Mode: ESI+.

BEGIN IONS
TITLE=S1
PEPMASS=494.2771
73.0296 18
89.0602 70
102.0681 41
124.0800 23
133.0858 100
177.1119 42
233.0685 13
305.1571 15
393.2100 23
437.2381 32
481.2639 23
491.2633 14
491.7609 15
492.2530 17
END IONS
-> By mass alone: 89.0602 C4H9O2+. Possible markers: 89.0602 (polyethylene glycol unit). No formula scored well. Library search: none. RT 168 s.

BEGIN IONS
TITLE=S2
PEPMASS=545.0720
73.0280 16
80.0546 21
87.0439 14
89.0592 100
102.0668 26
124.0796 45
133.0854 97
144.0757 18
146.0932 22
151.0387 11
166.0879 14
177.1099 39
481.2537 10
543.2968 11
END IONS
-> By mass alone: 89.0592 C4H9O2+, 87.0439 C4H7O2+, 73.0280 C3H5O2+. Possible markers: 89.0592 (polyethylene glycol unit). No formula scored well. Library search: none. RT 185 s.

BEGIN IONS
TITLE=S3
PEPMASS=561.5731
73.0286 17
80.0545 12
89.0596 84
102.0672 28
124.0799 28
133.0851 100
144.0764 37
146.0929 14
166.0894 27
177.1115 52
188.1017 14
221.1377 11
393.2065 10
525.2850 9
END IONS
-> By mass alone: 144.0764 C5H10N3O2+, 89.0596 C4H9O2+, 73.0286 C3H5O2+. Possible markers: 89.0596 (polyethylene glycol unit). No formula scored well. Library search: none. RT 184 s.

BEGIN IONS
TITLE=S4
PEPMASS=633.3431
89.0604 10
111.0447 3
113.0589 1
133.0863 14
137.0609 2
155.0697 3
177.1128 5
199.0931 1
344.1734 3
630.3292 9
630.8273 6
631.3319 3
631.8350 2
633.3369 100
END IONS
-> By mass alone: 133.0863 C6H13O3+, 111.0447 C6H7O2+, 89.0604 C4H9O2+. Possible markers: 133.0863 (polyethylene glycol unit), 89.0604 (polyethylene glycol unit). No formula scored well. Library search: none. RT 167 s.

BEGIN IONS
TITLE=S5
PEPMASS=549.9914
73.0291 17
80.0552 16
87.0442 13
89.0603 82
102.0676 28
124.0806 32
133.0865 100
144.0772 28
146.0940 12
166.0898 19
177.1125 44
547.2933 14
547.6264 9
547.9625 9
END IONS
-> By mass alone: 133.0865 C6H13O3+, 89.0603 C4H9O2+, 87.0442 C4H7O2+, 73.0291 C3H5O2+. Possible markers: 133.0865 (polyethylene glycol unit), 89.0603 (polyethylene glycol unit). No formula scored well. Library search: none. RT 178 s.

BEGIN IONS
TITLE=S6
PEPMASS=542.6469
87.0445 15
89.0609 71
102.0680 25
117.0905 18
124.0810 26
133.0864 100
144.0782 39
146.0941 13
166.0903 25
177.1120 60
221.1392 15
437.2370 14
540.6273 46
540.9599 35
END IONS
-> By mass alone: 133.0864 C6H13O3+, 87.0445 C4H7O2+. Possible markers: 133.0864 (polyethylene glycol unit). No formula scored well. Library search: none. RT 178 s.

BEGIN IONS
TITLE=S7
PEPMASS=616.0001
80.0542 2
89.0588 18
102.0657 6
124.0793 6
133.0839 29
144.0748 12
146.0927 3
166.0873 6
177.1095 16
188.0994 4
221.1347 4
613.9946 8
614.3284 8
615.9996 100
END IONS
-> By mass alone: 166.0873 C9H12NO2+, 146.0927 C5H12N3O2+, 102.0657 C3H8N3O+. No formula scored well. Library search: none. RT 180 s.

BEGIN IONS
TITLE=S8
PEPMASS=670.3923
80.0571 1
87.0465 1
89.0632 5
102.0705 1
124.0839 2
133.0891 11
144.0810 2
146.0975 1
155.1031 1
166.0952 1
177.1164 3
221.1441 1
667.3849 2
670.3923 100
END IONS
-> By mass alone: 146.0975 C10H12N+, 144.0810 C10H10N+. No formula scored well. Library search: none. RT 173 s.

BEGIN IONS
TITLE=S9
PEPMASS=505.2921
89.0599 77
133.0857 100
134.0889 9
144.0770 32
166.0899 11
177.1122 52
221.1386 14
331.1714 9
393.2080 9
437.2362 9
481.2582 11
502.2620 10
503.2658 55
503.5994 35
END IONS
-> By mass alone: 144.0770 C5H10N3O2+, 89.0599 C4H9O2+. Possible markers: 89.0599 (polyethylene glycol unit). No formula scored well. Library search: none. RT 168 s.

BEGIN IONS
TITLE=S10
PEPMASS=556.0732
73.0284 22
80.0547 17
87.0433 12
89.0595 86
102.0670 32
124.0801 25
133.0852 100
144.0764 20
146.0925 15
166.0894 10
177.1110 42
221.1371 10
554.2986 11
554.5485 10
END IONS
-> By mass alone: 146.0925 C5H12N3O2+, 144.0764 C5H10N3O2+, 89.0595 C4H9O2+, 73.0284 C3H5O2+. Possible markers: 89.0595 (polyethylene glycol unit). No formula scored well. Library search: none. RT 184 s.

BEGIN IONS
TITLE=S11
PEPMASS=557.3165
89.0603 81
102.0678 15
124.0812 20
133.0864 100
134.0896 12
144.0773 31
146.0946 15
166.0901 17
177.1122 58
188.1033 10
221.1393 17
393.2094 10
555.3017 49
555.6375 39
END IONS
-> By mass alone: 133.0864 C6H13O3+, 89.0603 C4H9O2+. Possible markers: 133.0864 (polyethylene glycol unit), 89.0603 (polyethylene glycol unit). No formula scored well. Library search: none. RT 177 s.

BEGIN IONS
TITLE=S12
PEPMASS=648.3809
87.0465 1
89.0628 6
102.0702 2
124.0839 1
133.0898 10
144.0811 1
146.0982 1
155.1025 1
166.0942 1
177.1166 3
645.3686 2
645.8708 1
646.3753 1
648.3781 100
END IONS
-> Tentative composition C28H58NO15+. This spectrum alone may not be enough to confirm it. RT 173 s.

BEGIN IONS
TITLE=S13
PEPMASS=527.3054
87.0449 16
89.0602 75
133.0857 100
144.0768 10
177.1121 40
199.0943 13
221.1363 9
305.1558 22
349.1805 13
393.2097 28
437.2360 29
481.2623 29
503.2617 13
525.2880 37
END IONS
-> Mass differences fit C2H6O to 481.2623. By mass alone: 144.0768 C5H10N3O2+, 89.0602 C4H9O2+, 87.0449 C4H7O2+. Possible markers: 89.0602 (polyethylene glycol unit). No formula scored well. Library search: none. RT 170 s.

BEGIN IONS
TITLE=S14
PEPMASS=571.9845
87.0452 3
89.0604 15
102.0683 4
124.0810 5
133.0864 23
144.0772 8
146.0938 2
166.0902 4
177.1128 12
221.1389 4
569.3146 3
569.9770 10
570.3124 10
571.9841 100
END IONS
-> By mass alone: 133.0864 C6H13O3+, 89.0604 C4H9O2+. Possible markers: 133.0864 (polyethylene glycol unit), 89.0604 (polyethylene glycol unit). No formula scored well. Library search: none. RT 178 s.

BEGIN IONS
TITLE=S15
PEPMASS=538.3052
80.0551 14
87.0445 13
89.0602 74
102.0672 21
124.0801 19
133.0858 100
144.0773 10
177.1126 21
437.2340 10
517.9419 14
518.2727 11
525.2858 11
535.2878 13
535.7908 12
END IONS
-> By mass alone: 89.0602 C4H9O2+, 87.0445 C4H7O2+. Possible markers: 89.0602 (polyethylene glycol unit). No formula scored well. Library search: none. RT 170 s.

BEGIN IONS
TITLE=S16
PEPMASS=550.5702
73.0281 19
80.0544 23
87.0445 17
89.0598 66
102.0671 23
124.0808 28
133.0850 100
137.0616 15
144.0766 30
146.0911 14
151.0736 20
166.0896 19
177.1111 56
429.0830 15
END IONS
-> By mass alone: 144.0766 C5H10N3O2+, 89.0598 C4H9O2+, 87.0445 C4H7O2+, 73.0281 C3H5O2+. Possible markers: 89.0598 (polyethylene glycol unit). No formula scored well. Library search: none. RT 185 s.

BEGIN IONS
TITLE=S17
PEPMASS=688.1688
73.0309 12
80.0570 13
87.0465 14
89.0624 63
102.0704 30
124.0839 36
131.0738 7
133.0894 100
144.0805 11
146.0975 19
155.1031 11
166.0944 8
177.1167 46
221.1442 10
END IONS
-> By mass alone: 146.0975 C10H12N+, 144.0805 C10H10N+. No formula scored well. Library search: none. RT 189 s.

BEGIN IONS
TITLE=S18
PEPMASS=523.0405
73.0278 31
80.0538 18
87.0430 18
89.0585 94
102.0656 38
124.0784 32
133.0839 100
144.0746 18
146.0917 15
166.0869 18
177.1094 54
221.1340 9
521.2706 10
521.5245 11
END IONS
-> By mass alone: 102.0656 C3H8N3O+, 73.0278 C3H5O2+. No formula scored well. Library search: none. RT 183 s.

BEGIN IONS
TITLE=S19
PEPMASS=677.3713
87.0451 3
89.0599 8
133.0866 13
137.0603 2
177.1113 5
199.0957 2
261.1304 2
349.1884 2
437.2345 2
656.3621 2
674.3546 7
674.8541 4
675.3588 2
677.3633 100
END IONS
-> By mass alone: 133.0866 C6H13O3+, 89.0599 C4H9O2+. Possible markers: 133.0866 (polyethylene glycol unit), 89.0599 (polyethylene glycol unit). No formula scored well. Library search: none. RT 169 s.

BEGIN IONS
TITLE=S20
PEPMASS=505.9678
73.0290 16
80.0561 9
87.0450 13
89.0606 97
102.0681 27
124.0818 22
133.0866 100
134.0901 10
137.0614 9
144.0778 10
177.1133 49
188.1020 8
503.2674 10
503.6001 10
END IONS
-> By mass alone: 133.0866 C6H13O3+, 89.0606 C4H9O2+, 87.0450 C4H7O2+, 73.0290 C3H5O2+. Possible markers: 133.0866 (polyethylene glycol unit), 89.0606 (polyethylene glycol unit). No formula scored well. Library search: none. RT 177 s.

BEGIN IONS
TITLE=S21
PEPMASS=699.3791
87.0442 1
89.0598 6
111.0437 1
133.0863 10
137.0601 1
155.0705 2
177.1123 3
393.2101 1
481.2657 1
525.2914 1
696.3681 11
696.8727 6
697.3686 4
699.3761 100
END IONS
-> By mass alone: 155.0705 C8H11O3+, 133.0863 C6H13O3+, 89.0598 C4H9O2+, 87.0442 C4H7O2+. Possible markers: 133.0863 (polyethylene glycol unit), 89.0598 (polyethylene glycol unit). No formula scored well. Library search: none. RT 168 s.

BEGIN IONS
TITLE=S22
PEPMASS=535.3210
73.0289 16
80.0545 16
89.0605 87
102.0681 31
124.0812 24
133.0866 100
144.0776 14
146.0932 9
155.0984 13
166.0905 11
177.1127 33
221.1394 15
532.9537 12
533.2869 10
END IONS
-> Tentative composition C29H47N2O5S+. Another ion of the same compound would help confirm this. RT 178 s.
Annotated peaks: 73.0289 C3H5O2+; 166.0905 C6H16NO2S+

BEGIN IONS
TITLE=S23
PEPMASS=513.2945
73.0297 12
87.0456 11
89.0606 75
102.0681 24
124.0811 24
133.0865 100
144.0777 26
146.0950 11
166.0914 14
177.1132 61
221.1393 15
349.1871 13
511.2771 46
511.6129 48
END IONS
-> By mass alone: 133.0865 C6H13O3+, 89.0606 C4H9O2+. Possible markers: 133.0865 (polyethylene glycol unit), 89.0606 (polyethylene glycol unit). Candidate ion formulas, none certain: C27H42N2NaO6+, score 0.13. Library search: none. RT 176 s.

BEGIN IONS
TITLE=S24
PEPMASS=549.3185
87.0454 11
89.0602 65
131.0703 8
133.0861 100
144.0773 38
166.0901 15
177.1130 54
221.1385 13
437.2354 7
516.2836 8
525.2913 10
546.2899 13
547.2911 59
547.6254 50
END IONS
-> By mass alone: 133.0861 C6H13O3+, 89.0602 C4H9O2+. Possible markers: 133.0861 (polyethylene glycol unit), 89.0602 (polyethylene glycol unit). No formula scored well. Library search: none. RT 170 s.

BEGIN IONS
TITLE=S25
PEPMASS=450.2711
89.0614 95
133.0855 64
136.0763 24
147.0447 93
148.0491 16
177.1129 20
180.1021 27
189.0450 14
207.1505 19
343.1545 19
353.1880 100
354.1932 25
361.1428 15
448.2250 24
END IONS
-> By mass alone: 136.0763 C8H10NO+. Possible markers: 136.0763 (tyrosine immonium). No formula scored well. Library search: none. RT 167 s.

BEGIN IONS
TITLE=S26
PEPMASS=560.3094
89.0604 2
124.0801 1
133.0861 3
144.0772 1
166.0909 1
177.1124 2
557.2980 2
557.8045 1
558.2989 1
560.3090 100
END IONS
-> By mass alone: 133.0861 C6H13O3+, 89.0604 C4H9O2+. Possible markers: 133.0861 (polyethylene glycol unit), 89.0604 (polyethylene glycol unit). No formula scored well. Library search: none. RT 169 s.

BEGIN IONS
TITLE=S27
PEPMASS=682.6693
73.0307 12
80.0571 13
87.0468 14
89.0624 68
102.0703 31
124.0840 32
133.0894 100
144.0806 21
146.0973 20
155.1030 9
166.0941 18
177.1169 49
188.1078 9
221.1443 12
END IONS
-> By mass alone: 146.0973 C10H12N+, 144.0806 C10H10N+. No formula scored well. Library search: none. RT 189 s.

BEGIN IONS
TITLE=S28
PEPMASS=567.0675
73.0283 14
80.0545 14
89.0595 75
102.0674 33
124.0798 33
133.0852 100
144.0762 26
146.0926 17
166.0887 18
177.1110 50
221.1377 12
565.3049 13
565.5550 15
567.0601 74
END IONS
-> By mass alone: 146.0926 C5H12N3O2+, 89.0595 C4H9O2+, 73.0283 C3H5O2+. Possible markers: 89.0595 (polyethylene glycol unit). No formula scored well. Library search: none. RT 184 s.

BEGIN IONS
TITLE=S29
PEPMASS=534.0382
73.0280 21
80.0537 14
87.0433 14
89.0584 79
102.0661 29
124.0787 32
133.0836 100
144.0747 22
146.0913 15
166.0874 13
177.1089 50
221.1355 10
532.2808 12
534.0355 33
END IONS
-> By mass alone: 166.0874 C9H12NO2+, 102.0661 C3H8N3O+, 73.0280 C3H5O2+. No formula scored well. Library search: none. RT 183 s.
